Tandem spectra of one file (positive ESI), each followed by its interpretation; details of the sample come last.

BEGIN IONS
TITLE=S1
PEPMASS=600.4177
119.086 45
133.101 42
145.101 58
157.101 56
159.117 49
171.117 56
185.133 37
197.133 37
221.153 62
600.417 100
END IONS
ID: Fragments with one fitting formula: 171.117 C13H15+, 159.117 C12H15+, 157.101 C12H13+, 145.101 C11H13+, 133.101 C10H13+, 119.086 C9H11+. RT = 158 s Collision energy 30.

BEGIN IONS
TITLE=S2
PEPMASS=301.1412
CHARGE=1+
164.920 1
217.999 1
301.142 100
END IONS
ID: The ion is C16H22NaO4+. This ion alone may not settle the call. RT = 162 s Collision energy 30.

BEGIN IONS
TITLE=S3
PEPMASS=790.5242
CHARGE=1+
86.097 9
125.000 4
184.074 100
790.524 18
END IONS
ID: Ion formula probably C41H77NO11P+. Estimated probability 0.80. RT = 164 s Collision energy 30.
Peak formulas, by exact mass: 790.524 precursor; 184.074 C5H15NO4P+; 125.000 C2H6O4P+; 86.097 C5H12N+

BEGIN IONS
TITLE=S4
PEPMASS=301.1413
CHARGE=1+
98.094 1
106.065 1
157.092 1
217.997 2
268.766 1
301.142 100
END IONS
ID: The ion is C16H22NaO4+. This ion alone may not settle the call. RT = 164 s Collision energy 30.

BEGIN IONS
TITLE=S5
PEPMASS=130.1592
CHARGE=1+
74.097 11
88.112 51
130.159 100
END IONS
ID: The ion is C8H20N+. Likely class: Organonitrogen compounds. Estimated probability 1.00. RT = 165 s Collision energy 30.
Peak formulas, by exact mass: 130.159 precursor; 88.112 C5H14N+ loss of C3H6; 74.097 C4H12N+ loss of C4H8

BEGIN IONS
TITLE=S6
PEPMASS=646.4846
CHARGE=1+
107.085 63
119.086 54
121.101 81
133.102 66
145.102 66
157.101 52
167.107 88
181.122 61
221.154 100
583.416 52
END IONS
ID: Ion formula probably C42H64NO4+. Estimated probability 0.54. RT = 165 s Collision energy 30.
Peak formulas, by exact mass: 583.416 C40H55O3+ loss of C2H9NO; 221.154 C14H21O2+; 181.122 C11H17O2+; 167.107 C10H15O2+; 157.101 C12H13+; 145.102 C11H13+; 133.102 C10H13+; 121.101 C9H13+; 119.086 C9H11+; 107.085 C8H11+

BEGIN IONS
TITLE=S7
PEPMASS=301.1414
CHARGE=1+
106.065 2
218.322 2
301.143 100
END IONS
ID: The ion is C16H22NaO4+. This ion alone may not settle the call. RT = 167 s Collision energy 30.

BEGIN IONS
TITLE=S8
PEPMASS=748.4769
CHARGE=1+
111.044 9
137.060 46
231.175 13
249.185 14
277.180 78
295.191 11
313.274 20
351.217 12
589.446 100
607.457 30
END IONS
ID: Ion formula probably C38H71NO11P+. Estimated probability 0.52. RT = 169 s Collision energy 30.
Peak formulas, by exact mass: 607.457 C36H63O7+; 589.446 C36H61O6+; 351.217 C20H31O5+; 313.274 C19H37O3+; 295.191 C17H27O4+; 277.180 C17H25O3+; 249.185 C16H25O2+; 231.175 C16H23O+; 137.060 C8H9O2+; 111.044 C6H7O2+

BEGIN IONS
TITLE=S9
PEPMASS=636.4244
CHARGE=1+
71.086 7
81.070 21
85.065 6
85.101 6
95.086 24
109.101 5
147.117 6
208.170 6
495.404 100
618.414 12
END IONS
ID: Tentatively the lipid PE 27:1;O (C32H62NO9P, [M+H]+). Estimated probability 0.71. RT = 172 s Collision energy 30.
Peak formulas, by exact mass: 618.414 C32H61NO8P+ loss of H2O; 495.404 C30H55O5+; 208.170 C13H22NO+; 147.117 C11H15+; 109.101 C8H13+; 95.086 C7H11+; 85.101 C6H13+; 85.065 C5H9O+; 81.070 C6H9+; 71.086 C5H11+

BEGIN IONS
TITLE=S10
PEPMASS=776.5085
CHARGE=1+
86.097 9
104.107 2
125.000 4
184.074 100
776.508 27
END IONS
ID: Ion formula probably C40H75NO11P+. Estimated probability 0.64. RT = 172 s Collision energy 30.
Peak formulas, by exact mass: 776.508 precursor; 184.074 C5H15NO4P+; 125.000 C2H6O4P+; 86.097 C5H12N+
Candidates for C40H74NO11P [M+H]+, with the chance of each: CCCCCCCCCCCCCC(=O)OCC(COP(=O)([O-])OCC[N+](C)(C)C)OC(=O)CC=CCC1C(O)CC(O)C1C=CC(O)CCCCC (0.07); CCCCCCCCCCCCCC(=O)OC(COC(=O)CC=CCC1C(O)CC(O)C1C=CC(O)CCCCC)COP(=O)([O-])OCC[N+](C)(C)C (0.05); not listed (0.88)

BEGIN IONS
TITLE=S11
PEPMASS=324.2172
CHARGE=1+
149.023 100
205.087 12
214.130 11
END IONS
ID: The ion is C18H30NO4+. Likely class: Benzene and substituted derivatives. This scan alone may not settle the call. Estimated probability 0.97. RT = 174 s Collision energy 30.
Peak formulas, by exact mass: 149.023 C8H5O3+

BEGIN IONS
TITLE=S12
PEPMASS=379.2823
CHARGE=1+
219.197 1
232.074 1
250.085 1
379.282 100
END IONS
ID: The ion is C21H40NaO4+. This ion alone may not settle the call. RT = 174 s Collision energy 30.

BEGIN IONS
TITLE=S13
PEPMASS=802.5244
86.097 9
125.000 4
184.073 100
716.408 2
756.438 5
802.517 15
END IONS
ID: Likely formula C42H76NO11P ([M+H]+, ion C42H77NO11P+). Estimated probability 0.74. RT = 175 s Collision energy 30.
Peak formulas, by exact mass: 802.517 precursor; 184.073 C5H15NO4P+; 125.000 C2H6O4P+; 86.097 C5H12N+

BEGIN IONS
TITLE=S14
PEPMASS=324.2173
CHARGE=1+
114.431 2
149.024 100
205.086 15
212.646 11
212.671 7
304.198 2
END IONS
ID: [M+NH4]+ of C18H26O4; probably Dipentyl phthalate, CCCCCOC(=O)c1ccccc1C(=O)OCCCCC or a near isomer. Likely class: Benzene and substituted derivatives. Estimated probability 0.83. RT = 177 s Collision energy 30.
Peak formulas, by exact mass: 149.024 C8H5O3+

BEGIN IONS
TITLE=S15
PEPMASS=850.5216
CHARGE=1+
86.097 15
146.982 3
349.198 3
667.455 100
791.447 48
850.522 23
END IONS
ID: Likely formula C44H78NO11P ([M+Na]+, ion C44H78NNaO11P+). Estimated probability 0.99. RT = 177 s Collision energy 30.
Peak formulas, by exact mass: 850.522 precursor; 791.447 C41H69NaO11P+ loss of C3H9N; 86.097 C5H12N+
Candidates for C44H78NO11P [M+Na]+, with the chance of each: CCCCCC=CCC1C(=CC2OC2CCCC(=O)OC(COC(=O)CCCCCCCCCCCCCCC)COP(=O)([O-])OCC[N+](C)(C)C)C(=O)CC1O (0.25); CCCCCC=CCC=CCCCCCCCC(=O)OCC(COP(=O)([O-])OCC[N+](C)(C)C)OC(=O)CC=CCC1C(O)CC(O)C1C=CC(O)CCCCC (0.07); CCCCCC=CCC=CCCCCCCCC(=O)OC(COC(=O)CC=CCC1C(O)CC(O)C1C=CC(O)CCCCC)COP(=O)([O-])OCC[N+](C)(C)C (0.06); not listed (0.62)

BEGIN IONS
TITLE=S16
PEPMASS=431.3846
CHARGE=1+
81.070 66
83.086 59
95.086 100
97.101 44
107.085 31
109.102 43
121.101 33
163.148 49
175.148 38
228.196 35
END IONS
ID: Formula candidates: C24H51N2O4+ 0.67. If C24H51N2O4+: assigned ions: 228.196 C13H26NO2+, 175.148 C13H19+, 163.148 C12H19+, 121.101 C9H13+, 109.102 C8H13+, 107.085 C8H11+, 97.101 C7H13+, 95.086 C7H11+, 83.086 C6H11+, 81.070 C6H9+. RT = 178 s Collision energy 30.

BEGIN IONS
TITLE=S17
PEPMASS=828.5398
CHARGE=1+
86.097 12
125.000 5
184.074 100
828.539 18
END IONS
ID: Probably PC 36:5;O3, C44H78NO11P, as [M+H]+. Estimated probability 0.79. RT = 178 s Collision energy 30.
Peak formulas, by exact mass: 828.539 precursor; 184.074 C5H15NO4P+; 125.000 C2H6O4P+; 86.097 C5H12N+

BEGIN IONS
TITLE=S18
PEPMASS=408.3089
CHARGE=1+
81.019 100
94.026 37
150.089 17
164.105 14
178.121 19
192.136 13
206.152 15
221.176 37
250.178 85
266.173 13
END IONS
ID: Formula candidates: C22H43NNaO4+ 0.53. The first would be C22H43NO4 as [M+Na]+. If C22H43NNaO4+: peaks explained: 266.173 C13H25NNaO3+, 250.178 C13H25NNaO2+, 221.176 C11H25O4+, 206.152 C11H21NNaO+, 192.136 C10H19NNaO+, 178.121 C9H17NNaO+, 164.105 C8H15NNaO+, 150.089 C7H13NNaO+, 94.026 C3H5NNaO+, 81.019 CH5O4+. RT = 179 s Collision energy 30.

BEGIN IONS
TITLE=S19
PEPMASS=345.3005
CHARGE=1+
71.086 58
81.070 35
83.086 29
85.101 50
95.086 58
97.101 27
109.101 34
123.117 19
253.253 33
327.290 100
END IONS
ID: Probably MG 17:0, C20H40O4, as [M+H]+. Estimated probability 0.76. RT = 180 s Collision energy 30.
Peak formulas, by exact mass: 327.290 C20H39O3+ loss of H2O; 253.253 C17H33O+ loss of C3H8O3; 123.117 C9H15+; 109.101 C8H13+; 97.101 C7H13+; 95.086 C7H11+; 85.101 C6H13+; 83.086 C6H11+; 81.070 C6H9+; 71.086 C5H11+

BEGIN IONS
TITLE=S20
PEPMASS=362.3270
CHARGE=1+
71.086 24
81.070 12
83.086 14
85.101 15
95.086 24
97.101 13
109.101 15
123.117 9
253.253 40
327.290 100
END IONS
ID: Probably MG 17:0, C20H40O4, as [M+NH4]+. Estimated probability 0.79. RT = 180 s Collision energy 30.
Peak formulas, by exact mass: 327.290 C20H39O3+ loss of H2O + NH3; 253.253 C17H33O+; 123.117 C9H15+; 109.101 C8H13+; 97.101 C7H13+; 95.086 C7H11+; 85.101 C6H13+; 83.086 C6H11+; 81.070 C6H9+; 71.086 C5H11+

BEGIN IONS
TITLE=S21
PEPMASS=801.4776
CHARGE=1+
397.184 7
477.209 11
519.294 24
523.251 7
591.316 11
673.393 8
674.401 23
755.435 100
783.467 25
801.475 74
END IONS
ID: Neutral losses: H2O to 783.467, C2H6O to 755.435. RT = 180 s Collision energy 30.

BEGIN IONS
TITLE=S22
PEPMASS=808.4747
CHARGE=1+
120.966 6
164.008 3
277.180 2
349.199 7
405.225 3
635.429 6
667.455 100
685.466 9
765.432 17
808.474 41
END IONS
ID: Probably PE 36:5;O3, C41H72NO11P, as [M+Na]+. Estimated probability 0.75. RT = 181 s Collision energy 30.
Peak formulas, by exact mass: 808.474 precursor; 765.432 C39H67NaO11P+ loss of C2H5N; 667.455 C39H64NaO7+; 349.199 C18H30NaO5+

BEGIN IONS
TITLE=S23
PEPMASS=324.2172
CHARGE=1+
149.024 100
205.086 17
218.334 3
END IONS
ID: Ion formula probably C18H30NO4+. Estimated probability 0.77. RT = 182 s Collision energy 30.
Peak formulas, by exact mass: 149.024 C8H5O3+
Candidates for C18H26O4 [M+NH4]+, with the chance of each: Dipentyl phthalate, CCCCCOC(=O)c1ccccc1C(=O)OCCCCC (0.10); not listed (0.90)

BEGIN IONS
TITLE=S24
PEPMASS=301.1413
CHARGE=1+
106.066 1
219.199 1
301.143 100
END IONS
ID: The ion is C16H22NaO4+. This ion alone may not settle the call. RT = 186 s Collision energy 30.

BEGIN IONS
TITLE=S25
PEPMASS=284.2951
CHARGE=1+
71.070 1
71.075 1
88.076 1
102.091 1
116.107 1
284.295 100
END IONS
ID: Likely formula C18H37NO ([M+H]+, ion C18H38NO+). Estimated probability 0.99. RT = 186 s Collision energy 30.
Peak formulas, by exact mass: 284.295 precursor; 116.107 C6H14NO+; 102.091 C5H12NO+; 88.076 C4H10NO+
Candidates for C18H37NO [M+H]+, with the chance of each: N,N-dimethylhexadecanamide, CCCCCCCCCCCCCCCC(=O)N(C)C (0.10); not listed (0.90)

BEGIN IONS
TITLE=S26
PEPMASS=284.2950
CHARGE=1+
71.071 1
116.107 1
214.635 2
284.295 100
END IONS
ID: The ion is C18H38NO+. RT = 189 s Collision energy 30.

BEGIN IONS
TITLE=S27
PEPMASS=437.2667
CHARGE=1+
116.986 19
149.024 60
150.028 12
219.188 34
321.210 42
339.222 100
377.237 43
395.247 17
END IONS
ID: The ion is C23H42KO5+. This ion alone may not settle the call. RT = 190 s Collision energy 30.

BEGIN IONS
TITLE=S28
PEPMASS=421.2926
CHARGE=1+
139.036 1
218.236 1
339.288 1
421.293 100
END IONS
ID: Ion formula probably C23H42NaO5+. This scan alone may not settle the call. Estimated probability 0.86. RT = 190 s Collision energy 30.
Peak formulas, by exact mass: 421.293 precursor; 339.288 C19H40NaO3+ loss of C4H2O2; 139.036 C5H8NaO3+

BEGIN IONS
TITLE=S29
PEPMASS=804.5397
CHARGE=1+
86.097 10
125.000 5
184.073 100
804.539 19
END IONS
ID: Tentatively CCCCCCCCCCCCCC(=O)OCC(COP(=O)([O-])OCC[N+](C)(C)C)OC(=O)CCCC=CCC1C(O)CC(O)C1C=CC(O)CCCCC or a related isomer (C42H78NO11P, [M+H]+). This ion alone may not settle the call. Estimated probability 0.51. RT = 191 s Collision energy 30.
Peak formulas, by exact mass: 804.539 precursor; 184.073 C5H15NO4P+; 125.000 C2H6O4P+; 86.097 C5H12N+

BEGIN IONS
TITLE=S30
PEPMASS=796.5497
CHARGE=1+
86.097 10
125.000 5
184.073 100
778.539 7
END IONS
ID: Likely formula C44H78NO9P ([M+H]+, ion C44H79NO9P+). Estimated probability 0.79. RT = 192 s Collision energy 30.
Peak formulas, by exact mass: 778.539 C44H77NO8P+ loss of H2O; 184.073 C5H15NO4P+; 125.000 C2H6O4P+; 86.097 C5H12N+

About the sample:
Source: Arabidopsis thaliana
Acquired on: Thermo Q Exactive HF hybrid Orbitrap
Method: lipidomics, CSH C18, positive mode
Material: plant tissue
Data set: Arabidopsis Nit1 knockout metabolomics
Repository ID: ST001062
